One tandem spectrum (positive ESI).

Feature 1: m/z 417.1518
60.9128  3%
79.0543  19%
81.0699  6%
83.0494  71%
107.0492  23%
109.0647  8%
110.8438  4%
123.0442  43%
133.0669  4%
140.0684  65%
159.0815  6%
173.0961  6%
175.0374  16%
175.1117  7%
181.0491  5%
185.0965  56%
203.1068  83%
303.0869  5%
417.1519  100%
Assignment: Ion C20H26NaO8+, likely [M+Na]+ of C20H26O8; structure open. It comes off at 89 s.
Peak formulas, by exact mass: m/z 79.0543 C6H7+; m/z 81.0699 C6H9+; m/z 83.0494 C5H7O+; m/z 107.0492 C7H7O+; m/z 109.0647 C7H9O+; m/z 123.0442 C7H7O2+; m/z 159.0815 C11H11O+; m/z 173.0961 C12H13O+; m/z 175.0374 C8H8NaO3+; m/z 175.1117 C12H15O+; m/z 181.0491 C9H9O4+; m/z 185.0965 C13H13O+; m/z 203.1068 C13H15O2+; m/z 303.0869 C16H15O6+; m/z 417.1519 precursor

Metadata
Sample origin: Homo sapiens
Instrument: Q Exactive
Study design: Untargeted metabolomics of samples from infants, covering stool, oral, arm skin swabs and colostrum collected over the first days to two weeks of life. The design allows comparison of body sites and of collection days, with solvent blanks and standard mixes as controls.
This injection: time: day 0; method: C18 reverse phase, positive ESI, Q Exactive; extract: ethanol-water (9:1); material: arm skin swab
Repository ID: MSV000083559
